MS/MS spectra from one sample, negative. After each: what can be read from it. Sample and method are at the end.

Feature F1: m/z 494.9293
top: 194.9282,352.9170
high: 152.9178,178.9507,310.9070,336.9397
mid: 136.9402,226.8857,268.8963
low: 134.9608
Likely inorganic or metal-containing ion. Collision energy 27.5.

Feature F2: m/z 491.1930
top: 59.0139 [C2H3O2-]
mid: 239.0715 [C15H11O3-],269.1186 [C17H17O3-]
low: 254.0952
Ion formula probably C25H31O10-. Collision energy 27.5.
Structure candidates for C23H28O8 [M+CH3COO]-, most likely first: Salvinorin A, COC(=O)C1CC(OC(C)=O)C(=O)C2C1(C)CCC1C(=O)OC(c3ccoc3)CC12C 0.13; something else 0.87

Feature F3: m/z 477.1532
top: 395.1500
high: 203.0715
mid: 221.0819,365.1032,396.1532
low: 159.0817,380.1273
No confident formula. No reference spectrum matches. Collision energy 27.5.

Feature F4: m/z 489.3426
top: 489.3434 [C26H49O8- precursor]
mid: 57.0345 [C3H5O-],59.0139 [C2H3O2-],71.0139 [C3H3O2-],83.0139 [C4H3O2-],85.0296 [C4H5O2-],113.0246 [C5H5O3-],213.1862 [C13H25O2-],299.2594 [C18H35O3-],345.3011 [C20H41O4-]
Ion C26H49O8-, likely [M-H]- of C26H50O8; structure open. Collision energy 27.5.

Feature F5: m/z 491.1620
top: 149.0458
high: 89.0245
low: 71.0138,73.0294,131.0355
Low-mass fragments fit 149.0458 C5H9O5-, 131.0355 C5H7O4-, 89.0245 C3H5O3-, 71.0138 C3H3O2-. Often a marker: 89.0245 (lactate); isomers are possible. Formula candidates: C30H23N2O5- (score 0.21, explains 87%). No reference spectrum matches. Collision energy 27.5.

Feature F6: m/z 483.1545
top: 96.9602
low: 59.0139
Low-mass fragments fit 59.0139 C2H3O2-. Formula candidates: C19H31O12S- (score 0.28, explains 97%). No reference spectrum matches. Collision energy 27.5.

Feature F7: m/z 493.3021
top: 59.0139 [C2H3O2-],375.2754 [C20H39O6-]
high: 493.3023 [C24H45O10- precursor]
low: 60.0172,61.0181,376.2784
Ion formula probably C24H45O10-. Collision energy 27.5.

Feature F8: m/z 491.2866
top: 59.0138 [C2H3O2-]
high: 373.2597 [C20H37O6-]
mid: 491.2849 [C24H43O10- precursor]
low: 71.0139 [C3H3O2-],101.0246 [C4H5O3-],113.0247 [C5H5O3-],207.0301 [C10H7O5-],222.0536,374.2631,431.2680
Ion formula probably C24H43O10-. Collision energy 27.5.

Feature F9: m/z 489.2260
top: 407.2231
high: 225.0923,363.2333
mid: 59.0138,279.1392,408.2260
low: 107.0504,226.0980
Low-mass fragments fit 107.0504 C7H7O-, 59.0138 C2H3O2-. No confident formula. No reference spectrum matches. Collision energy 27.5.

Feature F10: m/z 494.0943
top: 59.0139 [C2H3O2-],311.0563 [C17H11O6-],431.0987
high: 61.9884,283.0614 [C16H11O5-]
mid: 75.0088 [C2H3O3-]
low: 71.0137 [C3H3O2-],312.0589,361.2232,432.1022
Ion formula probably C21H20NO13-. Collision energy 27.5.

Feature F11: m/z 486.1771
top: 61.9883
Ion formula probably C25H28NO9-. Collision energy 27.5.

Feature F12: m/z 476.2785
top: 78.9591 [O3P-]
high: 476.2785 [C23H43NO7P- precursor]
mid: 152.9960 [C3H6O5P-],171.0065 [C3H8O6P-]
low: 96.9697 [H2O4P-]
Likely GP-NAE 18:2, CCCCCC=CCC=CCCCCCCCC(=O)NCCOP(=O)(O)OCC(O)CO or a close isomer (C23H44NO7P, [M-H]-). Collision energy 27.5.
Structure candidates for C23H44NO7P [M-H]-, most likely first: GP-NAE 18:2, CCCCCC=CCC=CCCCCCCCC(=O)NCCOP(=O)(O)OCC(O)CO 0.78; something else 0.22

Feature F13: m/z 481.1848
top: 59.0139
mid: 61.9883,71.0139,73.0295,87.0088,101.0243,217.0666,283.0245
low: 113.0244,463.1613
Low-mass fragments fit 113.0244 C5H5O3-, 101.0243 C4H5O3-, 87.0088 C3H3O3-, 73.0295 C3H5O2-, 71.0139 C3H3O2-, 59.0139 C2H3O2-. No confident formula. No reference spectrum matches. Collision energy 27.5.

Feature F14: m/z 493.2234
top: 159.0452 [C10H7O2-],417.2074 [C27H29O4- loss of C2H4O3]
high: 373.2176 [C26H29O2-]
mid: 418.2112
low: 213.0917 [C14H13O2-],251.1079 [C17H15O2-],257.0819 [C15H13O4-],282.0888,374.2218
Ion formula probably C29H33O7-. Collision energy 27.5.

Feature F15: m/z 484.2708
top: 61.9883
mid: 59.0137 [C2H3O2-],75.0360,111.0814 [C7H11O-],118.8545,255.2319
Ion formula probably C28H38NO6-. Collision energy 27.5.

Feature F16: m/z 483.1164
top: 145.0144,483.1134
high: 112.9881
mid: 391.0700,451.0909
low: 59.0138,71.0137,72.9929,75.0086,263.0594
Neutral losses: CH4O to 451.0909. Low-mass fragments fit 145.0144 C5H5O5-, 75.0086 C2H3O3-, 72.9929 C2HO3-, 71.0137 C3H3O2-, 59.0138 C2H3O2-. No confident formula. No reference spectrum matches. Collision energy 27.5.

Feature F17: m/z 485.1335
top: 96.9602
Formula candidates: C18H29O13S- (score 0.29, explains 94%). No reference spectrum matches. Collision energy 27.5.

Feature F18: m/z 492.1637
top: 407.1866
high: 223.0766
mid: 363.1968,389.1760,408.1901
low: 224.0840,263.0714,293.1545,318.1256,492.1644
Formula candidates: C23H30N3O5S2- (score 0.51, explains 90%). Top candidate: [M-H]- of C23H31N3O5S2. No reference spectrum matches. Collision energy 27.5.

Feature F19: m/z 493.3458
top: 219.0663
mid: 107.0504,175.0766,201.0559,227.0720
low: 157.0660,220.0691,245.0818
Low-mass fragments fit 107.0504 C7H7O-. Formula candidates: C29H50O4P- (score 0.36, explains 78%). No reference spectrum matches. Collision energy 27.5.

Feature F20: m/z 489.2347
top: 59.0138 [C2H3O2-]
mid: 284.0328,285.0407
Ion formula probably C23H37O11-. Collision energy 27.5.

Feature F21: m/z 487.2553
top: 59.0139 [C2H3O2-]
mid: 71.0139 [C3H3O2-],113.0246 [C5H5O3-],283.0614
low: 85.0296 [C4H5O2-],101.0244 [C4H5O3-],268.0380
Ion formula probably C24H39O10-. Collision energy 27.5.

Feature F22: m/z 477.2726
top: 59.0138 [C2H3O2-]
mid: 71.0138 [C3H3O2-],273.0670,417.2498 [C21H37O8- loss of C2H4O2]
low: 75.0088 [C2H3O3-],113.0247 [C5H5O3-],119.0503 [C8H7O-],161.0459 [C6H9O5-],271.0619,272.0652
Ion C23H41O10-, likely [M+CH3COO]- of C21H38O8; structure open. Collision energy 27.5.

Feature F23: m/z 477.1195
top: 283.0251,298.0483 [C16H10O6-•]
high: 255.0301,284.0324 [C15H8O6-•],297.0406 [C16H9O6-],299.0556 [C16H11O6-]
mid: 179.0716 [C10H11O3-],211.0402 [C13H7O3-],227.0350 [C13H7O4-],477.1187 [C26H21O9- precursor]
[M-H]- of C26H22O9; a weak lead is COc1ccc(-c2coc3c4c(ccc3c2=O)OC(c2ccc(O)c(OC)c2)C(CO)O4)cc1O or something close to it. Collision energy 27.5.
Structure candidates for C26H22O9 [M-H]-, most likely first: COc1ccc(-c2coc3c4c(ccc3c2=O)OC(c2ccc(O)c(OC)c2)C(CO)O4)cc1O 0.33; COc1cc(-c2coc3c4c(ccc3c2=O)OC(c2ccc(O)c(OC)c2)C(CO)O4)ccc1O (in silico) 0.06; something else 0.61

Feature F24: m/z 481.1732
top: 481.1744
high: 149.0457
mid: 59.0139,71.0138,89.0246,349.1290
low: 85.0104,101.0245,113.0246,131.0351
Low-mass fragments fit 149.0457 C5H9O5-, 131.0351 C5H7O4-, 113.0246 C5H5O3-, 101.0245 C4H5O3-, 89.0246 C3H5O3-, 71.0138 C3H3O2-, 59.0139 C2H3O2-. Often a marker: 89.0246 (lactate); isomers are possible. No confident formula. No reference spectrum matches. Collision energy 27.5.

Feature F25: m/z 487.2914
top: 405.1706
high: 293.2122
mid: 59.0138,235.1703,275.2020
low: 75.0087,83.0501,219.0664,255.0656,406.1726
Low-mass fragments fit 83.0501 C5H7O-, 75.0087 C2H3O3-, 59.0138 C2H3O2-. No confident formula. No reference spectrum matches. Collision energy 27.5.

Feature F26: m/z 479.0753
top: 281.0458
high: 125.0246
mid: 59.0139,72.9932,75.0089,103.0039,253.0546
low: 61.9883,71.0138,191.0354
Low-mass fragments fit 125.0246 C6H5O3-, 103.0039 C3H3O4-, 75.0089 C2H3O3-, 72.9932 C2HO3-, 71.0138 C3H3O2-, 59.0139 C2H3O2-. No confident formula. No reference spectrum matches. Collision energy 27.5.

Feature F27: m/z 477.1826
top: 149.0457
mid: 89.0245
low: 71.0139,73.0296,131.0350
Low-mass fragments fit 149.0457 C5H9O5-, 131.0350 C5H7O4-, 89.0245 C3H5O3-, 73.0296 C3H5O2-, 71.0139 C3H3O2-. Often a marker: 89.0245 (lactate); isomers are possible. No confident formula. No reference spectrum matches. Collision energy 27.5.

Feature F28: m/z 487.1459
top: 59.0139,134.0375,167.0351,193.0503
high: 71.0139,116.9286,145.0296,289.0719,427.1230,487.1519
Low-mass fragments fit 71.0139 C3H3O2-, 59.0139 C2H3O2-. No confident formula. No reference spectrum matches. Collision energy 27.5.

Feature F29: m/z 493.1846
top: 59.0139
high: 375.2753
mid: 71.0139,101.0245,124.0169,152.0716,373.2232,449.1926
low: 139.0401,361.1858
Low-mass fragments fit 152.0716 C8H10NO2-, 139.0401 C7H7O3-, 101.0245 C4H5O3-, 71.0139 C3H3O2-, 59.0139 C2H3O2-. No confident formula. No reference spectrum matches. Collision energy 27.5.

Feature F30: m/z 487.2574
top: 59.0138 [C2H3O2-]
mid: 71.0139 [C3H3O2-]
low: 85.0295 [C4H5O2-],101.0245 [C4H5O3-],113.0245 [C5H5O3-]
Ion formula probably C24H39O10-. Collision energy 27.5.

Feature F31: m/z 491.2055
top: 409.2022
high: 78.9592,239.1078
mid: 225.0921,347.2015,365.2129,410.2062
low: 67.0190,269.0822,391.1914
Low-mass fragments fit 67.0190 C4H3O-. No confident formula. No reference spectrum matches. Collision energy 27.5.

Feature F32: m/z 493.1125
top: 119.0504 [C8H7O-],163.0402 [C9H7O3-]
high: 457.1351 [C20H25O12- loss of HCl]
mid: 59.0139 [C2H3O2-]
low: 71.0139 [C3H3O2-],89.0245 [C3H5O3-],96.9602,101.0244 [C4H5O3-],313.1659 [C16H25O6-],458.1383
Ion formula probably C20H26ClO12-. Collision energy 27.5.

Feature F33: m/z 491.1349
top: 282.0536 [C16H10O5-•]
high: 241.0507 [C14H9O4-],267.0300,283.0607 [C16H11O5-],312.0641 [C17H12O6-•]
mid: 239.0351,297.0409 [C16H9O6-],298.0483 [C16H10O6-•],313.0715 [C17H13O6-],491.1340 [C27H23O9- precursor]
Tentatively COc1ccc(-c2coc3c4c(ccc3c2=O)OC(c2cc(OC)c(O)c(OC)c2)C(CO)O4)cc1 (C27H24O9, [M-H]-). Collision energy 27.5.
Structure candidates for C27H24O9 [M-H]-, most likely first: COc1ccc(-c2coc3c4c(ccc3c2=O)OC(c2cc(OC)c(O)c(OC)c2)C(CO)O4)cc1 0.53; something else 0.47

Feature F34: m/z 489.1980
top: 59.0138 [C2H3O2-]
low: 284.0331,285.0413
Ion C22H33O12-, likely [M-H]- of C22H34O12; structure open. Collision energy 27.5.

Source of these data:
Study organism: Amorpha fruticosa
Mass spectrometer: Q Exactive
Study: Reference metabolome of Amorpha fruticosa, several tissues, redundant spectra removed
